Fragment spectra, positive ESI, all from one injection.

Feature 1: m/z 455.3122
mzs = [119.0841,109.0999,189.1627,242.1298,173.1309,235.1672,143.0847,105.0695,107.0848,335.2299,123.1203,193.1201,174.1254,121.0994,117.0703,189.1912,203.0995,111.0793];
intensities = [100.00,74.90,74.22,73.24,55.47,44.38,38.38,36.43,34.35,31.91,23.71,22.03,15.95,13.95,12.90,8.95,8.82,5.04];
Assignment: Low-mass fragments fit 117.0703 C9H9+, 105.0695 C8H9+. Ranked ion formulas (unconfirmed): C24H43N2O6+, score 0.23; C29H43O4+, score 0.09. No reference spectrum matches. It comes off at 985 s.

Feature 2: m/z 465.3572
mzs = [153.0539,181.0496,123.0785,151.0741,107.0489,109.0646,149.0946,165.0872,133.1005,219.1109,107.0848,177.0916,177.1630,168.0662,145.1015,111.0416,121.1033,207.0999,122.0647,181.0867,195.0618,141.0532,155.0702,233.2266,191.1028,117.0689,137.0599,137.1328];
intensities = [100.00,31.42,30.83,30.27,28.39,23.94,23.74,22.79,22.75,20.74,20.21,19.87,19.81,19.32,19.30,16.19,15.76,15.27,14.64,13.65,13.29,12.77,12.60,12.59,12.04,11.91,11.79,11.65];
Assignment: Tentative composition C28H49O5+. It comes off at 986 s.
Peak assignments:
  233.2266 C17H29+
  207.0999 C12H15O3+
  181.0867 C10H13O3+
  181.0496 C9H9O4+
  177.1630 C13H21+
  177.0916 C11H13O2+
  155.0702 C8H11O3+
  153.0539 C8H9O3+
  151.0741 C9H11O2+
  149.0946 C10H13O+
  145.1015 C11H13+
  141.0532 C7H9O3+
  137.1328 C10H17+
  137.0599 C8H9O2+
  117.0689 C9H9+
  109.0646 C7H9O+
  107.0848 C8H11+
  107.0489 C7H7O+

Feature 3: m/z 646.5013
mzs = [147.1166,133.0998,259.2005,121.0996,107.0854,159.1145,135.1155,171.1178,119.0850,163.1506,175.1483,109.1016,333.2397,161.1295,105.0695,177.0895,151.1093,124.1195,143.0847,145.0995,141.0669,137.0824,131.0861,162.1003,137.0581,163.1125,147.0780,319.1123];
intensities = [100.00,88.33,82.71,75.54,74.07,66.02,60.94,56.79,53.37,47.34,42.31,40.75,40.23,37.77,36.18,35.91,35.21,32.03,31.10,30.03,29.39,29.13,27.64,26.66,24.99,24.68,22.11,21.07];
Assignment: Low-mass fragments fit 147.1166 C11H15+, 131.0861 C10H11+, 119.0850 C9H11+, 109.1016 C8H13+, 107.0854 C8H11+, 105.0695 C8H9+. No formula scored well. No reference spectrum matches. It comes off at 986 s.

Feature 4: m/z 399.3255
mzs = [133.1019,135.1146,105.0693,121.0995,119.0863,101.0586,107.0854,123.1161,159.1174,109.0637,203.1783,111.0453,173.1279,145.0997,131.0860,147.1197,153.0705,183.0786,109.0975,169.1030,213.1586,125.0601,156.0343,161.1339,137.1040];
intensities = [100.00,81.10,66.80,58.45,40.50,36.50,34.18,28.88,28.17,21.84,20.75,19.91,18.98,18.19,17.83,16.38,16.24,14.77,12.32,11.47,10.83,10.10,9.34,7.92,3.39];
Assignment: Tentative composition C27H43O2+. It comes off at 987 s.
Peak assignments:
  203.1783 C15H23+
  183.0786 C13H11O+
  159.1174 C12H15+
  153.0705 C12H9+
  145.0997 C11H13+
  131.0860 C10H11+
  125.0601 C7H9O2+
  123.1161 C9H15+
  119.0863 C9H11+
  109.0637 C7H9O+
  107.0854 C8H11+
  105.0693 C8H9+
  101.0586 C5H9O2+
Candidates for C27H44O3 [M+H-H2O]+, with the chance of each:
  Secalciferol, C=C1CCC(O)CC1=CC=C1CCCC2(C)C1CCC2C(C)CCC(O)C(C)(C)O (0.19)
  something else (0.81)

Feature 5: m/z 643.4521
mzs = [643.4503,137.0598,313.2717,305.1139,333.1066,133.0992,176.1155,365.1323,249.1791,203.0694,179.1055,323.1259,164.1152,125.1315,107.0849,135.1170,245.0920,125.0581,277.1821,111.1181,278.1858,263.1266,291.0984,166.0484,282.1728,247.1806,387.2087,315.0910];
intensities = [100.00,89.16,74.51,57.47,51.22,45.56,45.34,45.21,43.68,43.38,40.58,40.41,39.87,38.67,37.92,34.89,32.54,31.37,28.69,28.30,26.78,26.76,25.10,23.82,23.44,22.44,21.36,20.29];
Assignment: Low-mass fragments fit 135.1170 C10H15+, 125.1315 C9H17+. No formula scored well. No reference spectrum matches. It comes off at 988 s.

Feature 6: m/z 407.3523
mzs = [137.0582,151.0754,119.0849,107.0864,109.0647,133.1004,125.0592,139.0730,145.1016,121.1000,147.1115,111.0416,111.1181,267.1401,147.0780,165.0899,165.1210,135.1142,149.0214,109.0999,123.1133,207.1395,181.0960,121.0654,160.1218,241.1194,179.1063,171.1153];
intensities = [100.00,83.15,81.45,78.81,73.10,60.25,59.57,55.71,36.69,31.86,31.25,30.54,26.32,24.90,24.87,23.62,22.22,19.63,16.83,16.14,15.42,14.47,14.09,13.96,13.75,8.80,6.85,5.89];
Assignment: Ranked ion formulas (unconfirmed): C26H47O3+, score 0.76. Under C26H47O3+: fragments: 179.1063 C11H15O2+, 171.1153 C13H15+, 165.0899 C10H13O2+, 151.0754 C9H11O2+, 145.1016 C11H13+, 137.0582 C8H9O2+, 125.0592 C7H9O2+, 121.0654 C8H9O+, 119.0849 C9H11+, 109.0999 C8H13+, 109.0647 C7H9O+, 107.0864 C8H11+. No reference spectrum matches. It comes off at 989 s.

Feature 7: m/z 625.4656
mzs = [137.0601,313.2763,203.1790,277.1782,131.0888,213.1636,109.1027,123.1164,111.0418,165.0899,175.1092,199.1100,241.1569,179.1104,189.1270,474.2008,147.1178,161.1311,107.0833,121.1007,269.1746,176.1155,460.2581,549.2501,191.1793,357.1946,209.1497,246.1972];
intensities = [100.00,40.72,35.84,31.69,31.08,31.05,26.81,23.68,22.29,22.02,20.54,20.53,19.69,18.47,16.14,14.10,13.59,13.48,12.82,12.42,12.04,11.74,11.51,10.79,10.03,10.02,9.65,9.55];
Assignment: Tentative composition C36H65O8+. Another ion of the same compound would help confirm this. It comes off at 991 s.
Peak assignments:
  277.1782 C17H25O3+
  269.1746 C15H25O4+
  241.1569 C17H21O+
  213.1636 C16H21+
  203.1790 C15H23+
  199.1100 C14H15O+
  191.1793 C14H23+
  189.1270 C13H17O+
  165.0899 C10H13O2+
  161.1311 C12H17+
  137.0601 C8H9O2+
  123.1164 C9H15+

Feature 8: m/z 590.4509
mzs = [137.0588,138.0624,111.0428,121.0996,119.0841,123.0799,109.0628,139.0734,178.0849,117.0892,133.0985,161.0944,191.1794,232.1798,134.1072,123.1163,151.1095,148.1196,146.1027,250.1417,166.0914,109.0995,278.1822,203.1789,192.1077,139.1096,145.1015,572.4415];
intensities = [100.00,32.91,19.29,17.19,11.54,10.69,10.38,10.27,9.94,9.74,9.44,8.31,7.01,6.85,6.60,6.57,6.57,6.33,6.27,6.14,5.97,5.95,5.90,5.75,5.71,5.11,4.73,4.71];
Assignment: Tentative composition C36H61O6+. What was isolated is the M+1 isotope of that ion. It comes off at 992 s.

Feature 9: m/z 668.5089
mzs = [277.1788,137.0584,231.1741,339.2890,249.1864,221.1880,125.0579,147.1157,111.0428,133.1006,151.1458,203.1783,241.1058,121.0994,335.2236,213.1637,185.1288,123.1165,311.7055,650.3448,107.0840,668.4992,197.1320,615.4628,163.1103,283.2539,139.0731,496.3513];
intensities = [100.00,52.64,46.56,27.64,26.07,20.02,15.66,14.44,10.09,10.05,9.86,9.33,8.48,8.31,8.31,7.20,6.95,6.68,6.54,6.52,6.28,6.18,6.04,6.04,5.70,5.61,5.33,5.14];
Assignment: Low-mass fragments fit 123.1165 C9H15+. No formula scored well. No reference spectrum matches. It comes off at 993 s.

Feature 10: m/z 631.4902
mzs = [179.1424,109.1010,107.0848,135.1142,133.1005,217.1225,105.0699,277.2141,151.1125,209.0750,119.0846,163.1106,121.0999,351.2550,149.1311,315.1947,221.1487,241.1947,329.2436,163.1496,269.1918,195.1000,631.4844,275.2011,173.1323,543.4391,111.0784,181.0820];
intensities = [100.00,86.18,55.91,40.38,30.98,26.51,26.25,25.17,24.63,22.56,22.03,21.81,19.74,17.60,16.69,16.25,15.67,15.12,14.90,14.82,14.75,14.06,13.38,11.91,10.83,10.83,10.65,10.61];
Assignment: Tentative composition C39H67O6+. It comes off at 995 s.
Peak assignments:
  631.4844 precursor
  543.4391 C35H59O4+
  329.2436 C22H33O2+
  315.1947 C20H27O3+
  277.2141 C18H29O2+
  275.2011 C18H27O2+
  241.1947 C18H25+
  217.1225 C14H17O2+
  195.1000 C11H15O3+
  179.1424 C12H19O+
  173.1323 C13H17+
  163.1106 C11H15O+
  151.1125 C10H15O+
  149.1311 C11H17+
  119.0846 C9H11+
  109.1010 C8H13+
  107.0848 C8H11+
  105.0699 C8H9+

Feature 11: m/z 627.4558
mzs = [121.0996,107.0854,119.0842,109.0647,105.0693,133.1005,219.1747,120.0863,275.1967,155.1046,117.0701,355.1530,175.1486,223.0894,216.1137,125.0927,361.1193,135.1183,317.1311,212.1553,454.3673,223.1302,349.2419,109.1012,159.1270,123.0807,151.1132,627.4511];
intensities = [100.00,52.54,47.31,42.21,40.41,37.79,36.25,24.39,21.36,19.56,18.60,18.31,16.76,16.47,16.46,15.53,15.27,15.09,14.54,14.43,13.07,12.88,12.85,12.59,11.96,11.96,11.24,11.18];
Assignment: Low-mass fragments fit 117.0701 C9H9+, 109.1012 C8H13+, 107.0854 C8H11+, 105.0693 C8H9+. No formula scored well. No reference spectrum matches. It comes off at 996 s.

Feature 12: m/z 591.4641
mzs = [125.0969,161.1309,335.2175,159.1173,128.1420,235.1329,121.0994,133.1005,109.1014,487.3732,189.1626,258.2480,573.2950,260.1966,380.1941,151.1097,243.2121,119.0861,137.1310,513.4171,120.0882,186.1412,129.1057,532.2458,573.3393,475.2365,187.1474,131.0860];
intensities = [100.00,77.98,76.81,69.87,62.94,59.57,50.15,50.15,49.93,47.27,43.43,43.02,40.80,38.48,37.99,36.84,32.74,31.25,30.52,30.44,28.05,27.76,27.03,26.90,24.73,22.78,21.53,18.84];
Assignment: Precursor loses C6H6 to 513.4171. Low-mass fragments fit 159.1173 C12H15+, 131.0860 C10H11+, 128.1420 C8H18N+, 125.0969 C8H13O+, 119.0861 C9H11+, 109.1014 C8H13+. No formula scored well. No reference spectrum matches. It comes off at 998 s.

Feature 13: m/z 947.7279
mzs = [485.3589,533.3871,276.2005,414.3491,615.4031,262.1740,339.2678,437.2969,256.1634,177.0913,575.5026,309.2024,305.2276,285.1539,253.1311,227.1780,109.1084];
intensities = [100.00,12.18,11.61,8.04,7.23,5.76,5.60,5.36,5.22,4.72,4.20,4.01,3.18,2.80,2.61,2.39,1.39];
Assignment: Ion C58H100NaO8+, likely [2M+Na]+ of C29H50O4; structure open. Another ion of the same compound would help confirm this. It comes off at 999 s.
Peak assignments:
  339.2678 C24H35O+
  177.0913 C11H13O2+

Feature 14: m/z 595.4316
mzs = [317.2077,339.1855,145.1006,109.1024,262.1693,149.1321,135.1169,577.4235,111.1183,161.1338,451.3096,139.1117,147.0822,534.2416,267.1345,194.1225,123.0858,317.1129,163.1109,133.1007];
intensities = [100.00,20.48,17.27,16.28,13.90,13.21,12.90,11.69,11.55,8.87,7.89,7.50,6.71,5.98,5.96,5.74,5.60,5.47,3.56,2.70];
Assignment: Low-mass fragments fit 149.1321 C11H17+, 145.1006 C11H13+, 135.1169 C10H15+. No formula scored well. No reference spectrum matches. It comes off at 1000 s.

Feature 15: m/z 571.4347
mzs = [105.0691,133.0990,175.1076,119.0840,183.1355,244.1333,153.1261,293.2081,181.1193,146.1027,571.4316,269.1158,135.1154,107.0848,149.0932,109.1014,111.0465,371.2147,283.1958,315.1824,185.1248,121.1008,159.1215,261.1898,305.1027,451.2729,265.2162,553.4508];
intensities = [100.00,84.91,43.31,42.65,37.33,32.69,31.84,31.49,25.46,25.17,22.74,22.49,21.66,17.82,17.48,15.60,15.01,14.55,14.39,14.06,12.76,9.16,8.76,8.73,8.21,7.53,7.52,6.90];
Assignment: Tentative composition C36H59O5+. Another ion of the same compound would help confirm this. Much of the strong signal is not assigned to this ion. It comes off at 1000 s.

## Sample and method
Organism or sample type: Oldenlandia diffusa
Mass spectrometer: 6545 Q-TOF LC/MS
Preparation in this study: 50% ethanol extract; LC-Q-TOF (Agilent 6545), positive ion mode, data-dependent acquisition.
Study design: Herbal medicine extract of Oldenlandia diffusa (BHSSC) was prepared with 50% ethanol and profiled by LC-Q-TOF in positive ion mode. Five replicate data-dependent acquisition runs are provided with no comparison groups.
Material: herbal medicine (traditional Chinese medicine) extract
Extract: 50% ethanol
Study: TCM BHSSC 50% EtOH extract Positive ion data
Accession: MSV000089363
